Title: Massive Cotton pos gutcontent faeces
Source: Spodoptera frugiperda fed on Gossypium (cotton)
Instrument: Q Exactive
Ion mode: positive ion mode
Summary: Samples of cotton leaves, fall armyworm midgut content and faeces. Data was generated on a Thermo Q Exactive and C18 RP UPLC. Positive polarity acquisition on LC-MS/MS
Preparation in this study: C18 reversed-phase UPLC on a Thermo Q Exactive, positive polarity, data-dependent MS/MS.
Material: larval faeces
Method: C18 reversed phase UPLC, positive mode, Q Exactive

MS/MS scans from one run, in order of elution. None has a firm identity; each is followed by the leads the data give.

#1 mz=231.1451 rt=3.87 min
Tall, over 50%: 200.103 [C8H14N3O3+ loss of CH5N], 231.145 [precursor]. Medium, 15 to 50%: 70.066 [C4H8N+ loss of C5H11N3O3]. Short, up to 15%: 113.071 [C5H9N2O+ loss of C4H10N2O2], 114.055 [C5H8NO2+ loss of C4H11N3O], 115.087 [C5H11N2O+ loss of C4H8N2O2], 116.071 [C5H10NO2+ loss of C4H9N3O], 127.087 [C6H11N2O+ loss of C3H8N2O2], 128.951, 139.087 [C7H11N2O+ loss of C2H8N2O2], 146.962, 157.097 [C7H13N2O2+ loss of C2H6N2O], 158.081 [C7H12NO3+ loss of C2H7N3], 159.061, 159.077 [C6H11N2O3+ loss of C3H8N2], 161.961, 162.008, 175.107, 182.093 [C8H12N3O2+ loss of CH7NO], 183.077, 189.135 [C7H17N4O2+ loss of C2H2O], 212.943.
-> Tentative composition C9H19N4O3+.

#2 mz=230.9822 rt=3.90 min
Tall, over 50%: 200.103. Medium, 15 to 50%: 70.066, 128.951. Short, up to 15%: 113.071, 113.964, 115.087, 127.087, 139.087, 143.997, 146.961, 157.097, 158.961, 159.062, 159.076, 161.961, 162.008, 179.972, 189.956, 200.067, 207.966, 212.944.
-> Formula: undetermined. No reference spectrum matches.

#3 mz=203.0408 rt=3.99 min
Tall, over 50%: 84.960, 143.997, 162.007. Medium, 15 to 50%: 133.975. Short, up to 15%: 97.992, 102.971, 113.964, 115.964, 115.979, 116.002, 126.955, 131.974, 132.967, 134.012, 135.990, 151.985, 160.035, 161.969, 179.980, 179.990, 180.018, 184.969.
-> Likely calcium adduct ion: CaC7H15O2S+.

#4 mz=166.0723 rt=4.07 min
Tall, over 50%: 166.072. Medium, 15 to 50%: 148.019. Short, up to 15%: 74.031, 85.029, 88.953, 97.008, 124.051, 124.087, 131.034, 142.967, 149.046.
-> Small ions: 149.046 C6H5N4O+, 124.051 C5H6N3O+. Formula: undetermined. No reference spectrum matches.

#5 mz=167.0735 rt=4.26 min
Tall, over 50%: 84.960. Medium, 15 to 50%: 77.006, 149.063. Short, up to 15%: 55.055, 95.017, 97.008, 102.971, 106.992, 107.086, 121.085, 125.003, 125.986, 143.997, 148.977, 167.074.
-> Likely formula C6H14O3S ([M+H]+, ion C6H15O3S+).

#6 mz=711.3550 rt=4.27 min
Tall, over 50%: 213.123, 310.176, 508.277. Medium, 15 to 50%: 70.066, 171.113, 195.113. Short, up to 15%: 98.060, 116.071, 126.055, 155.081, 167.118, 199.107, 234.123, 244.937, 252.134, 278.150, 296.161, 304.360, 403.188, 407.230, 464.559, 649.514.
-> Mass differences fit C8H13NO5 to 508.277. Small ions: 171.113 C8H15N2O2+, 126.055 C6H8NO2+, 116.071 C5H10NO2+, 98.060 C5H8NO+, 70.066 C4H8N+. Formula: undetermined. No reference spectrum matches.

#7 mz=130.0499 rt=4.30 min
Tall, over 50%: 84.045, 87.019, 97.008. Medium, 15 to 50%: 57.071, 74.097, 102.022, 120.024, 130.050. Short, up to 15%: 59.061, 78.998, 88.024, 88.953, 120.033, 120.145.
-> Likely formula C5H7NO3 ([M+H]+, ion C5H8NO3+).

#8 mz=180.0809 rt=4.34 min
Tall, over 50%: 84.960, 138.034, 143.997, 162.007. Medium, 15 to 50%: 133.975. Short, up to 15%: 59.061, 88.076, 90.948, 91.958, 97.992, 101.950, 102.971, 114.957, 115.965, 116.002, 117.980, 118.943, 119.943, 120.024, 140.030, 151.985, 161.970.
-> Mass differences fit C3H6 to 138.034. Small ions: 59.061 C2H7N2+. Formula: undetermined. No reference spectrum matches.

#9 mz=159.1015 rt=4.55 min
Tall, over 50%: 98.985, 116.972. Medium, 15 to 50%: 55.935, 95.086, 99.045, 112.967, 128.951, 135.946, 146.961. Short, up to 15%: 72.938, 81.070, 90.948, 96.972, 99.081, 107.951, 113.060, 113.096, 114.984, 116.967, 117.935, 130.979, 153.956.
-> Likely formula C8H14O3 ([M+H]+, ion C8H15O3+). Much of the strong signal is not assigned to this ion.

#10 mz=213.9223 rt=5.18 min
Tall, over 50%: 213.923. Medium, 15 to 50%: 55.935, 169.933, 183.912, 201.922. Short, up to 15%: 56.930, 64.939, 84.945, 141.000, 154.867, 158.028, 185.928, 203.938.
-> Likely inorganic or metal-containing ion.

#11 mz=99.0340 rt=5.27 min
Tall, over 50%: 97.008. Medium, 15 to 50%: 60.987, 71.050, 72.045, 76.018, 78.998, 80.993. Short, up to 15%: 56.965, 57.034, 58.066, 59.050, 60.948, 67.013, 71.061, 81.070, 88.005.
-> Small ions: 57.034 C3H5O+. Formula: undetermined. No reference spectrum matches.

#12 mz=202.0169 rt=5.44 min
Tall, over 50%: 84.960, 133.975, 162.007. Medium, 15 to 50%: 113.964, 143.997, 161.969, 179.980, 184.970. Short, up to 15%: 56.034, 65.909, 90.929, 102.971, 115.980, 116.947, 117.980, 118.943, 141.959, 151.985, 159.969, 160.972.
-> Likely inorganic or metal-containing ion.

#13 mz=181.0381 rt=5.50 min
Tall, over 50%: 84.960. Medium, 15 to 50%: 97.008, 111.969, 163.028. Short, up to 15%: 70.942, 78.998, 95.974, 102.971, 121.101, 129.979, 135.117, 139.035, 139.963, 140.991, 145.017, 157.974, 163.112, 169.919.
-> Likely calcium adduct ion: CaC4H13O5+.

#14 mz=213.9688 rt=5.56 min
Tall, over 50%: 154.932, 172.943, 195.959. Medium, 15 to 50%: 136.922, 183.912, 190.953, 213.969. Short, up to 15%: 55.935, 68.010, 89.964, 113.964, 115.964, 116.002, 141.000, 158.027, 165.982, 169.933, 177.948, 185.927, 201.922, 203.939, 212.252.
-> Likely inorganic or metal-containing ion.

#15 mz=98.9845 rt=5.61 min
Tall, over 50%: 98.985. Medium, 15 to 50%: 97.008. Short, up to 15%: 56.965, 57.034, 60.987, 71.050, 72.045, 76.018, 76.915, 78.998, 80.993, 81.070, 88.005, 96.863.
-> Formula: undetermined. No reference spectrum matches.

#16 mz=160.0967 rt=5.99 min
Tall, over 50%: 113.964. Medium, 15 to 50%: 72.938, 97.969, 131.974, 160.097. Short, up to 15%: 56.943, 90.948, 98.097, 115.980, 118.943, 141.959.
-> Tentative composition C7H14NO3+. The call may need more than this one scan. Much of the strong signal is not assigned to this ion.

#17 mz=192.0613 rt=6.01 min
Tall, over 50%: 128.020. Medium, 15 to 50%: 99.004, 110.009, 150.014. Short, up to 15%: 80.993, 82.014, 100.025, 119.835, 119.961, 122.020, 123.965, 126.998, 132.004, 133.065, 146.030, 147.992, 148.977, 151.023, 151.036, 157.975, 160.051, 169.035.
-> Mass differences fit C3H6 to 150.014. Formula: undetermined. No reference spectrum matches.

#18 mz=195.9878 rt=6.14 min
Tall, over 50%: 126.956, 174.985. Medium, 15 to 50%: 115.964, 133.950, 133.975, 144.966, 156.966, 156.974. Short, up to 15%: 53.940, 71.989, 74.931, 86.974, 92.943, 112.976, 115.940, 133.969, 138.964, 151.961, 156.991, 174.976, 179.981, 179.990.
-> Likely inorganic or metal-containing ion.

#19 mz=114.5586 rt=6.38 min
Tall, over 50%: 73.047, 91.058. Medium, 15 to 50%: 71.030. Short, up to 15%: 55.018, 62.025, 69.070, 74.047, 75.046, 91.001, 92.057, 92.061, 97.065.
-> Formula: undetermined. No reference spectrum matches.

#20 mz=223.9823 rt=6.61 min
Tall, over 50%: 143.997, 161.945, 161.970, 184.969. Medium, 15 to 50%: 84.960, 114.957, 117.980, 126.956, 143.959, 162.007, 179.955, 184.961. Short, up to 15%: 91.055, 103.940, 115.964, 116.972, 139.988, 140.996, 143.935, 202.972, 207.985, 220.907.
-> Likely inorganic or metal-containing ion.

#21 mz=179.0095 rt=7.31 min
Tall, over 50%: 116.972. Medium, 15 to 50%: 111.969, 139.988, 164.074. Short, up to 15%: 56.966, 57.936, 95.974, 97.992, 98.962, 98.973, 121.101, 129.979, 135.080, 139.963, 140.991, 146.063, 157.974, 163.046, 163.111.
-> Likely inorganic or metal-containing ion.

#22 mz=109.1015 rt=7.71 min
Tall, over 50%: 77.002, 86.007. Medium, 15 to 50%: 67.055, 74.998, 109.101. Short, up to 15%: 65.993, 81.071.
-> The ion is C8H13+. May be an in-source fragment. Much of the strong signal is not assigned to this ion.
